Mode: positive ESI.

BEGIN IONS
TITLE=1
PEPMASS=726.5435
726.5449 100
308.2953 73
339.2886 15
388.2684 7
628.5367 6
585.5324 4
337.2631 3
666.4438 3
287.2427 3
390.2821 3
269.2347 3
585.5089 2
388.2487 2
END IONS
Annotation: Tentative composition C41H77NO7P+. Likely class: Glycerophospholipids. Retention time: 8.9 min.
Fragment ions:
- m/z 308.2953 C20H38NO+
- m/z 339.2886 C21H39O3+
- m/z 585.5324 C36H74O3P+
- m/z 726.5449 precursor

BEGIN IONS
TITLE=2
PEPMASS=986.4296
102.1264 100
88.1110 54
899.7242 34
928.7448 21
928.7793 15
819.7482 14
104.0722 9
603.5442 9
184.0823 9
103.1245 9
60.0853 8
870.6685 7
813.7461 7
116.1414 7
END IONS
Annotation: By mass alone: 102.1264 C6H16N+, 88.1110 C5H14N+. Formula: undetermined. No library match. Retention time: 10.5 min.

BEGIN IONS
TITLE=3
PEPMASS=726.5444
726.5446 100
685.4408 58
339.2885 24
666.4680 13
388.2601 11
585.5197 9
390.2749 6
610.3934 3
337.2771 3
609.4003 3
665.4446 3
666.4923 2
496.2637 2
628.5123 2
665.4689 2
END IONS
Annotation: Tentative composition C41H77NO7P+. Retention time: 7.6 min.

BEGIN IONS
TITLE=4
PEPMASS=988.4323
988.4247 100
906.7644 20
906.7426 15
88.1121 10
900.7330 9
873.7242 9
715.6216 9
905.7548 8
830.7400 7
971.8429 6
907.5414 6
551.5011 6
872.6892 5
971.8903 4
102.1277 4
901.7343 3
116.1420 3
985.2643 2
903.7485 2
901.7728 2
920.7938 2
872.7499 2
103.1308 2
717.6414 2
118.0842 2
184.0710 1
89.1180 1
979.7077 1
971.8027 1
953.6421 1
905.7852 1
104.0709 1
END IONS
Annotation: By mass alone: 116.1420 C7H18N+, 102.1277 C6H16N+, 88.1121 C5H14N+. Formula: undetermined. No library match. Retention time: 10.5 min.

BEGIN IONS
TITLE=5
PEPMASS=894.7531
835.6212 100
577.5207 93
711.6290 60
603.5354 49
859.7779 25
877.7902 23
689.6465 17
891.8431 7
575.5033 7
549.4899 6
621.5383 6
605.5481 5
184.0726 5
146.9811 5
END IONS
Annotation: Tentative composition C57H100NO6+. Retention time: 9.6 min.
Fragment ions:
- m/z 575.5033 C37H67O4+
- m/z 603.5354 C39H71O4+
- m/z 605.5481 C39H73O4+
- m/z 711.6290 C47H83O4+

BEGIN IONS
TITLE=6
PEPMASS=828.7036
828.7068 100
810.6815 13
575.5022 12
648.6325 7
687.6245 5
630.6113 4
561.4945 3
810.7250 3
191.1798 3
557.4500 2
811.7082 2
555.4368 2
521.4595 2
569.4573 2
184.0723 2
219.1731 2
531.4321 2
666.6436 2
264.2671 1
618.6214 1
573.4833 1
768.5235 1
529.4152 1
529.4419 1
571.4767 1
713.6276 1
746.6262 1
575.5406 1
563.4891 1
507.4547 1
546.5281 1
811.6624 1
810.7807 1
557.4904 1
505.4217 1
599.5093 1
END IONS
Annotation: Tentative composition C52H94NO6+. A better scan would help confirm this. Retention time: 9.8 min.
Fragment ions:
- m/z 184.0723 C9H12O4+•
- m/z 191.1798 C14H23+
- m/z 219.1731 C15H23O+
- m/z 264.2671 C18H34N+
- m/z 505.4217 C32H57O4+
- m/z 507.4547 C36H59O+
- m/z 521.4595 C36H59NO+•
- m/z 529.4419 C31H61O6+
- m/z 555.4368 C36H59O4+
- m/z 557.4904 C37H65O3+
- m/z 569.4573 C37H61O4+
- m/z 573.4833 C37H65O4+
- m/z 575.5022 C37H67O4+
- m/z 575.5406 C38H71O3+
- m/z 630.6113 C46H78+•
- m/z 687.6245 C45H83O4+
- m/z 746.6262 C46H84NO6+ (loss of C6H10)
- m/z 811.7082 C52H93NO5+•
- m/z 828.7068 precursor

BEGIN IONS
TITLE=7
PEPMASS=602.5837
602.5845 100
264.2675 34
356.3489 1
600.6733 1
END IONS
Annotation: Ranked ion formulas (unconfirmed): C40H76NO2+ (58% of fragment height). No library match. Retention time: 7.8 min.

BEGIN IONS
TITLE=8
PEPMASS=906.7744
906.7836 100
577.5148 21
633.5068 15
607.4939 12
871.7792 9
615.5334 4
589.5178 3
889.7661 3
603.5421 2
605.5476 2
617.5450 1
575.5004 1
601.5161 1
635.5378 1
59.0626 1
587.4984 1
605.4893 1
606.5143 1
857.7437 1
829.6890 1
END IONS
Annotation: Formula: undetermined. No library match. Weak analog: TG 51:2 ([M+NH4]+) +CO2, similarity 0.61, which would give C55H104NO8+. Retention time: 9.6 min.

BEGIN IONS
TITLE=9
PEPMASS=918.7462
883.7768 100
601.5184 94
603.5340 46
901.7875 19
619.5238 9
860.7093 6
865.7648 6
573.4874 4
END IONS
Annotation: Tentative composition C59H98NO6+. What was isolated is the M+2 isotope of that ion. Retention time: 9.5 min.

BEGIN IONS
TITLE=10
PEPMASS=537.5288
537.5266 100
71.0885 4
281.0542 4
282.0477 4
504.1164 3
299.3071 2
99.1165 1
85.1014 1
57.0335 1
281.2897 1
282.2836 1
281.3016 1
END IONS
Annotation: By mass alone: 99.1165 C7H15+, 85.1014 C6H13+, 57.0335 C3H5O+. Formula: undetermined. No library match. Retention time: 10.8 min.

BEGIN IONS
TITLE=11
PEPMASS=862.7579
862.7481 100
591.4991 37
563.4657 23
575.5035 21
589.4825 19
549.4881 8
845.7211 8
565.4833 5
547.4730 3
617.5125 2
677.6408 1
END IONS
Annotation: Ion C53H100NO7+, likely [M+NH4]+ of C53H96O7; structure open. Likely class: Glycerolipids. Retention time: 9.2 min.
Fragment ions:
- m/z 547.4730 C35H63O4+
- m/z 549.4881 C35H65O4+
- m/z 563.4657 C35H63O5+
- m/z 565.4833 C35H65O5+
- m/z 575.5035 C37H67O4+
- m/z 589.4825 C37H65O5+
- m/z 591.4991 C37H67O5+
- m/z 617.5125 C39H69O5+
- m/z 845.7211 C53H97O7+ (loss of NH3)
- m/z 862.7481 precursor

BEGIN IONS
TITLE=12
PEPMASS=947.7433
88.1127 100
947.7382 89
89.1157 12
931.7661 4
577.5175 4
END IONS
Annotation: Ion formula C59H104KO6+; adduct and structure open. This ion alone may not settle the call. Retention time: 10.5 min.

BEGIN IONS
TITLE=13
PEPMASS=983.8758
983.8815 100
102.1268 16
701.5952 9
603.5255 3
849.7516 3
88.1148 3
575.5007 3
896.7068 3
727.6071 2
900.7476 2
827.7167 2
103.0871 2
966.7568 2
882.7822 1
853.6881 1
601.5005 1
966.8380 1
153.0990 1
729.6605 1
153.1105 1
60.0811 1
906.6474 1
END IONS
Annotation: By mass alone: 103.0871 C4H11N2O+, 102.1268 C6H16N+. Formula: undetermined. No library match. Retention time: 10.3 min.

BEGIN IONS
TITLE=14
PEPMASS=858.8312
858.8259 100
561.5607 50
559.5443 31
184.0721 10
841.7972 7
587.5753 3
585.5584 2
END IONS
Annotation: Formula: undetermined. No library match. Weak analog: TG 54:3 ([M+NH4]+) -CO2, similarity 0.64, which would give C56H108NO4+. Retention time: 11.2 min.

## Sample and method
Source: Mus musculus
Treatment: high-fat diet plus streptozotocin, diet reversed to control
Material: sciatic nerve
Strain: C57BL/6
Time: 24 weeks of age
Study: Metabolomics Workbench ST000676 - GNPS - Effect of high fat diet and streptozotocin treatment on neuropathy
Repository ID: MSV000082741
